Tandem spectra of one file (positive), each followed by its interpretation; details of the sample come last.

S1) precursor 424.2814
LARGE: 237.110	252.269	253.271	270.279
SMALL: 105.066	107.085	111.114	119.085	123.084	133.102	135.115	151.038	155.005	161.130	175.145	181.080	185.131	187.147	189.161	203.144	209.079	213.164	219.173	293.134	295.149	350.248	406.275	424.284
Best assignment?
Tentative composition C20H43NO6P+. Retention time: 377 s.

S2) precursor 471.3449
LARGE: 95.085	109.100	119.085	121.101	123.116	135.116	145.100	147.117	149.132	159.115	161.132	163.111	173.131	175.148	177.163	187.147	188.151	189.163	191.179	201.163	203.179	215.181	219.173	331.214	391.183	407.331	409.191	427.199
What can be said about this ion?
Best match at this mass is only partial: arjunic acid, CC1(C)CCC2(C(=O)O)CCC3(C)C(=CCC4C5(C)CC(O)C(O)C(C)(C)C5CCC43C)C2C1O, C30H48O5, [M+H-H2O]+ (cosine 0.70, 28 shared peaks). Formula candidates: C30H47O4+, score 0.40. Low-mass fragments fit 173.131 C13H17+, 161.132 C12H17+, 159.115 C12H15+, 149.132 C11H17+, 147.117 C11H15+, 145.100 C11H13+, 135.116 C10H15+, 123.116 C9H15+, 121.101 C9H13+, 119.085 C9H11+, 109.100 C8H13+, 95.085 C7H11+. Retention time: 382 s.

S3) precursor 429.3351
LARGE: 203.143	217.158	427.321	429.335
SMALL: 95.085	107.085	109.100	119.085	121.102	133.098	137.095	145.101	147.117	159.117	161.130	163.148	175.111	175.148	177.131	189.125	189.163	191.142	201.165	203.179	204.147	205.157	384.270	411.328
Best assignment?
C28H45O3+; most likely C28H44O3 as [M+H]+. No structure assigned. Retention time: 388 s.

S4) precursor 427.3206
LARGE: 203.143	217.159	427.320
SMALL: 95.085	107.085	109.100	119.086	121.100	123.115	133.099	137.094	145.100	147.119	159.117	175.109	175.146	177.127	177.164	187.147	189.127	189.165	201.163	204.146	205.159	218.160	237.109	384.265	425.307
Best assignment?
C28H43O3+; most likely C28H42O3 as [M+H]+. No structure assigned. Retention time: 389 s.
Annotated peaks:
- 95.085 = C7H11+
- 107.085 = C8H11+
- 109.100 = C8H13+
- 119.086 = C9H11+
- 121.100 = C9H13+
- 123.115 = C9H15+
- 133.099 = C10H13+
- 137.094 = C9H13O+
- 145.100 = C11H13+
- 175.146 = C13H19+
- 177.127 = C12H17O+
- 187.147 = C14H19+
- 189.127 = C13H17O+
- 201.163 = C15H21+
- 203.143 = C14H19O+
- 384.265 = C25H36O3+•
- 427.320 = C28H43O3+ precursor

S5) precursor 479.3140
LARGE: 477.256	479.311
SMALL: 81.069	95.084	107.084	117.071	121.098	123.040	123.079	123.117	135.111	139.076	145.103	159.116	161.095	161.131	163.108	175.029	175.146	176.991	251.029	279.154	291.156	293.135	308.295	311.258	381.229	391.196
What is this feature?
Tentative composition C29H44NaO4+. This ion alone may not settle the call. Retention time: 392 s.

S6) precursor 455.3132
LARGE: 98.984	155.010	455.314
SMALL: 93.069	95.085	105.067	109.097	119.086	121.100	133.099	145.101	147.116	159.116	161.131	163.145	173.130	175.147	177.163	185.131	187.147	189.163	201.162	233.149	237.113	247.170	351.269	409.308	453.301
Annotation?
Formula candidates: C27H44NaO4+, score 0.17. Low-mass fragments fit 161.131 C12H17+, 159.116 C12H15+, 147.116 C11H15+, 145.101 C11H13+, 121.100 C9H13+, 95.085 C7H11+, 93.069 C7H9+. Retention time: 396 s.

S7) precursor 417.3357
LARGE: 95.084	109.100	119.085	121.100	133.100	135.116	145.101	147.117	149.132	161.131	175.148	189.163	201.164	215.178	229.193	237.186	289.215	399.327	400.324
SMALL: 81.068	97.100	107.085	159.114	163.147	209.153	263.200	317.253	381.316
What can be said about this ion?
Composition C27H45O3+; not identified further. Likely class: Steroids and steroid derivatives. Retention time: 415 s.
Annotated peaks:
- 95.084 = C7H11+
- 97.100 = C7H13+
- 107.085 = C8H11+
- 109.100 = C8H13+
- 119.085 = C9H11+
- 121.100 = C9H13+
- 133.100 = C10H13+
- 135.116 = C10H15+
- 145.101 = C11H13+
- 149.132 = C11H17+
- 161.131 = C12H17+
- 163.147 = C12H19+
- 175.148 = C13H19+
- 189.163 = C14H21+
- 209.153 = C13H21O2+
- 215.178 = C16H23+
- 229.193 = C17H25+
- 263.200 = C17H27O2+
- 289.215 = C19H29O2+

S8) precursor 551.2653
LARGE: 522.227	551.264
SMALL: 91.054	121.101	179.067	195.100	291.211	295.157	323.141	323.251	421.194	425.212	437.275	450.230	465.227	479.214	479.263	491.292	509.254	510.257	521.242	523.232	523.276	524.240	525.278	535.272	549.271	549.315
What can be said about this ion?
Tentative composition C33H35N4O4+. This scan alone may not settle the call. Retention time: 422 s.

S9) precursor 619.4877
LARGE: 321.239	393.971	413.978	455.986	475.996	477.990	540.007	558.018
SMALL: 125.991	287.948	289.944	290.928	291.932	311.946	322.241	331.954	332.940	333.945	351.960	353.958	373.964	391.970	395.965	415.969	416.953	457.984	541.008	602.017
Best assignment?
Tentative composition C36H68NaO6+. This scan alone may not settle the call. Some main peaks are unassigned, so the spectrum may be mixed. Retention time: 439 s.

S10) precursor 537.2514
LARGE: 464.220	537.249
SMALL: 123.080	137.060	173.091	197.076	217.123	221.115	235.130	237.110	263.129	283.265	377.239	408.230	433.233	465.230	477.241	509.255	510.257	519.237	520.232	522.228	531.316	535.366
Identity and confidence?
C32H33N4O4+; most likely C32H32N4O4 as [M+H]+. No structure assigned. This scan alone may not settle the call. Retention time: 450 s.
Annotated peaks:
- 123.080 = C8H11O+
- 137.060 = C8H9O2+
- 173.091 = C7H13N2O3+
- 235.130 = C12H17N3O2+•
- 237.110 = C13H17O4+
- 408.230 = C29H30NO+
- 464.220 = C31H30NO3+ (CH3N3O lost)
- 465.230 = C31H31NO3+•
- 477.241 = C31H31N3O2+•
- 519.237 = C32H31N4O3+ (H2O lost)
- 537.249 = C32H33N4O4+ precursor
Chance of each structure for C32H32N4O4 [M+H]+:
- C=Cc1c(C)c2cc3nc(cc4[nH]c(cc5nc(cc1[nH]2)C(C)=C5CC)c(C)c4C(=O)O)C(CCC(=O)O)=C3C 0.08
- CCC1=C(C)C2=CC3=NC(=CC4=NC(=CC5=NC(=CC1=N2)C(C)=C5)C(C)=C4CCC(=O)O)C(CCC(=O)O)=C3C 0.04
- something else 0.88

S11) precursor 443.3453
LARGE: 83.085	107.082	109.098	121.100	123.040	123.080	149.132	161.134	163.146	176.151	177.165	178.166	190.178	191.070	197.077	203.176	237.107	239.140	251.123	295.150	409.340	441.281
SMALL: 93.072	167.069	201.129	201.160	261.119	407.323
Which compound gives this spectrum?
Mass differences fit 2 H2O to 407.323. Low-mass fragments fit 163.146 C12H19+, 149.132 C11H17+, 123.080 C8H11O+, 121.100 C9H13+, 83.085 C6H11+. Retention time: 451 s.

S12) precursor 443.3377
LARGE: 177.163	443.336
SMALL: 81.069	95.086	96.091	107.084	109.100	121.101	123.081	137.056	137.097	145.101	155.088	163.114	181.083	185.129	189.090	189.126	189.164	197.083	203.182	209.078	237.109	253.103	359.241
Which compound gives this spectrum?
C29H44N2Na+; most likely C29H44N2 as [M+Na]+. No structure assigned. Retention time: 453 s.

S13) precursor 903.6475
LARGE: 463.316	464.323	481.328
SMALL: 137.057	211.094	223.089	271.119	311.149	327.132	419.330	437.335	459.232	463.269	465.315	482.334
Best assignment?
Tentative composition C58H88NaO6+. Retention time: 465 s.
Annotated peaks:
- 137.057 = C6H10NaO2+
- 311.149 = C16H23O6+
- 327.132 = C21H20NaO2+
- 419.330 = C30H43O+
- 437.335 = C28H46NaO2+
- 459.232 = C33H31O2+

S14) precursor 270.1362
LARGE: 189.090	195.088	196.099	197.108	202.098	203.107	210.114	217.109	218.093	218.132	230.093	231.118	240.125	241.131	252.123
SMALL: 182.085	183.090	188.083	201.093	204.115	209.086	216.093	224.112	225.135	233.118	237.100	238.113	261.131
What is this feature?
Mass differences fit CH2O to 240.125, C2H4O2 to 210.114. Retention time: 473 s.

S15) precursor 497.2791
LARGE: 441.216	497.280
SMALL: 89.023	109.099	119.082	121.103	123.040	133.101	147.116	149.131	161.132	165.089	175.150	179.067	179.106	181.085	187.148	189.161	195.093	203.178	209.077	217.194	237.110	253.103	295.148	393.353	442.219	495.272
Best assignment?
Mass differences fit C4H8 to 441.216. Low-mass fragments fit 161.132 C12H17+, 149.131 C11H17+, 147.116 C11H15+, 133.101 C10H13+, 89.023 C3H5O3+. Retention time: 480 s.

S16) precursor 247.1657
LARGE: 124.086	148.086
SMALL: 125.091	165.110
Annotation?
Tentative composition C12H19N6+. Retention time: 500 s.
Annotated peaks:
- 124.086 = C6H10N3+
- 148.086 = C8H10N3+ (C4H9N3 lost)

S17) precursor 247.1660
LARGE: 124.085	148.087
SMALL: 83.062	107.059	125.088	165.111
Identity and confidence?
Tentative composition C12H19N6+. Retention time: 530 s.
Annotated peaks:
- 107.059 = C6H7N2+
- 124.085 = C6H10N3+
- 148.087 = C8H10N3+ (C4H9N3 lost)

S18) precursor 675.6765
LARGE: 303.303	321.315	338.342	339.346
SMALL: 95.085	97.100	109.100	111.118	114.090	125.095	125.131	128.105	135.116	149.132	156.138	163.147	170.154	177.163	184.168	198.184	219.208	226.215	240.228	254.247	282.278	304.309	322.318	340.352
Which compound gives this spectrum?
Composition C44H87N2O2+; not identified further. Retention time: 548 s.

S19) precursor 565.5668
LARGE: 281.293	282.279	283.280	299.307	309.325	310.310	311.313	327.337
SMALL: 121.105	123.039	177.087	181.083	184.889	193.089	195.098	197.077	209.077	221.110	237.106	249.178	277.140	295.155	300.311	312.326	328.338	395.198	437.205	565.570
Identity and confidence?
[M+H]+ of C36H72N2O2; probably N-[2-(hexadecanoylamino)ethyl]octadecanamide, CCCCCCCCCCCCCCCCCC(=O)NCCNC(=O)CCCCCCCCCCCCCCC or a near isomer. Likely class: Fatty Acyls. This scan alone may not settle the call. Retention time: 553 s.
Annotated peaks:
- 281.293 = C18H37N2+
- 282.279 = C18H36NO+
- 309.325 = C20H41N2+
- 310.310 = C20H40NO+
- 327.337 = C20H43N2O+
Chance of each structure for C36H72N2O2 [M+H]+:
- N-[2-(hexadecanoylamino)ethyl]octadecanamide, CCCCCCCCCCCCCCCCCC(=O)NCCNC(=O)CCCCCCCCCCCCCCC 0.74
- something else 0.26

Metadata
Organism or sample type: Ceratotherium simum simum
Acquired on: maXis
Study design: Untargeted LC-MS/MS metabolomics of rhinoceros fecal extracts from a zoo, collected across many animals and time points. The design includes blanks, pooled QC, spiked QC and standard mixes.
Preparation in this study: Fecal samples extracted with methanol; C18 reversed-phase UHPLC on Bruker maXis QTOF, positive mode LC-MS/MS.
Extract: methanol
Method: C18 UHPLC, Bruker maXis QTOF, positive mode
Material: feces
Data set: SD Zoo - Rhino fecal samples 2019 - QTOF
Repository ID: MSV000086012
